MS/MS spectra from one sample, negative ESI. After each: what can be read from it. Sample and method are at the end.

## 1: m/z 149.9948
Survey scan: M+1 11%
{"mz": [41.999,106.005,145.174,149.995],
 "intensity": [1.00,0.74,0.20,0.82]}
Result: Mass differences fit CO2 to 106.005. Ion formula probably C5N3O3-. Retention 332 s. CE 30.

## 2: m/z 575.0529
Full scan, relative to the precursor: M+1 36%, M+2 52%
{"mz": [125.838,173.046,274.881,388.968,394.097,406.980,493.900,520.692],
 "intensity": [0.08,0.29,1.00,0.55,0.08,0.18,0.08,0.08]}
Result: Likely inorganic or metal-containing ion. Confidence 0.80. Retention 333 s. CE 30.

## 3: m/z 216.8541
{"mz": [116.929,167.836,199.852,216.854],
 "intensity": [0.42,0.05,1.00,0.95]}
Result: Likely inorganic or metal-containing ion. This scan alone may not settle the call. Confidence 0.78. Retention 331 s. CE 30.

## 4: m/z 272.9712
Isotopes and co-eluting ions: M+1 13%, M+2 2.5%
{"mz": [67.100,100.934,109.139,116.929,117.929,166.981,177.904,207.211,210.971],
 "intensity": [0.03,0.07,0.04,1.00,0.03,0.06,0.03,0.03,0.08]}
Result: Likely inorganic or metal-containing ion. Confidence 0.80. Retention 330 s. CE 30.

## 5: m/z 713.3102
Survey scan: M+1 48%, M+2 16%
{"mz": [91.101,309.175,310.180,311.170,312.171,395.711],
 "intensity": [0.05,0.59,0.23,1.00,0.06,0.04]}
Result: Tentative formulas, best first: C40H45N2O10- 0.22. Retention 334 s. CE 30.

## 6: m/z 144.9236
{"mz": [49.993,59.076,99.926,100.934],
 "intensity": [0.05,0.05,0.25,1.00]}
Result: Likely inorganic or metal-containing ion. Confidence 0.65. Retention 333 s. CE 30.

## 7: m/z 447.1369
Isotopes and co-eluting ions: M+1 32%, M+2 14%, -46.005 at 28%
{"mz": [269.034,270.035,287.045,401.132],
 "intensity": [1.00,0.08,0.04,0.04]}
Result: Tentative formulas, best first: C16H23N4O11- 0.11; C19H28ClN2O6S- 0.09. Retention 330 s. CE 30.

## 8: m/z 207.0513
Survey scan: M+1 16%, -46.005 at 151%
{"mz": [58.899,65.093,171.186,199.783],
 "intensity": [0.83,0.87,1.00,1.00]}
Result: Ion formula probably C7H11O7-. Much of the strong signal is not assigned to this ion. Retention 329 s. CE 30.

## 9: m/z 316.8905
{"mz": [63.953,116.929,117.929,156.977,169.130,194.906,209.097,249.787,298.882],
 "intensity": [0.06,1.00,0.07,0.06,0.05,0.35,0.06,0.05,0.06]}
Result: Likely inorganic or metal-containing ion. Confidence 0.80. Retention 332 s. CE 30.

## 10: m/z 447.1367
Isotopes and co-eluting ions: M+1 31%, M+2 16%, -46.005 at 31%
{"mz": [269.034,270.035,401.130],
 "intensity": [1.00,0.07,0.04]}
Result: Tentative formulas, best first: C19H28ClN2O6S- 0.09. Retention 334 s. CE 30.

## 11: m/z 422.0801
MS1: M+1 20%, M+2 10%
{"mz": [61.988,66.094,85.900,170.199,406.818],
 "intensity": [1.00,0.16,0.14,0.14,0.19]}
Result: Tentative formulas, best first: C11H20NO16- 0.12. Retention 331 s. CE 30.

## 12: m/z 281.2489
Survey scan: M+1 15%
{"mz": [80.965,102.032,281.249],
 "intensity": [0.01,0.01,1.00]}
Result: Ion formula C18H33O2-; adduct and structure open. This scan alone may not settle the call. Retention 333 s. CE 30.

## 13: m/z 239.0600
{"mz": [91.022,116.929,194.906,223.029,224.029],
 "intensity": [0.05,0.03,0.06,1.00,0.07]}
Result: Tentative formulas, best first: C8H15O6S- 0.66; C11H12ClN2O2- 0.29. The first would be C8H16O6S as [M-H]-. Retention 332 s. CE 30.

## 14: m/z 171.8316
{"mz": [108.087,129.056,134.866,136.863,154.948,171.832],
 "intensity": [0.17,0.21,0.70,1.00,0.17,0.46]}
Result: Likely inorganic or metal-containing ion. This scan alone may not settle the call. Confidence 0.78. Retention 330 s. CE 30.

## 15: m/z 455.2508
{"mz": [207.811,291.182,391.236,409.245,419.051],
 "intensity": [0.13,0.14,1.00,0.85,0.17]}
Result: Mass differences fit CH2O2 to 409.245, CH2O2 + H2O to 391.236. Tentative formulas, best first: C20H39O11- 0.85. The spectrum may be mixed. Retention 333 s. CE 30.

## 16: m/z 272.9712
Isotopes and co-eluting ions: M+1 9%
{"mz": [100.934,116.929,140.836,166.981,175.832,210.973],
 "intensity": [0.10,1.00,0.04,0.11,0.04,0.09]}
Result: Likely inorganic or metal-containing ion. Confidence 0.80. Retention 334 s. CE 30.

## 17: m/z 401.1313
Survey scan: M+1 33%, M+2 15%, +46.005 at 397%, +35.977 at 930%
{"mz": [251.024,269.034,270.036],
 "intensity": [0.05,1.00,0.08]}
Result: Tentative formulas, best first: C17H26N2O5PS- 0.28. Retention 330 s. CE 30.

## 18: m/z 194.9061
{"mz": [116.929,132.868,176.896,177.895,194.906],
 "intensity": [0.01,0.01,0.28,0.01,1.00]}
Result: Likely inorganic or metal-containing ion. Confidence 0.80. Retention 331 s. CE 30.

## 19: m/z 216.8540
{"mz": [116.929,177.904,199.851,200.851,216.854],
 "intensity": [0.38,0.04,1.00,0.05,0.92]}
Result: Likely inorganic or metal-containing ion. Confidence 0.80. Retention 335 s. CE 30.

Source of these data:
Mass spectrometer: Thermo Orbitrap Exploris 120
Treatment: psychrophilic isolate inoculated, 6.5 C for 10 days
Group: psychrophile
Material: sterilized milk culture
Strain: isolate B61
Method: negative ion mode
Sample: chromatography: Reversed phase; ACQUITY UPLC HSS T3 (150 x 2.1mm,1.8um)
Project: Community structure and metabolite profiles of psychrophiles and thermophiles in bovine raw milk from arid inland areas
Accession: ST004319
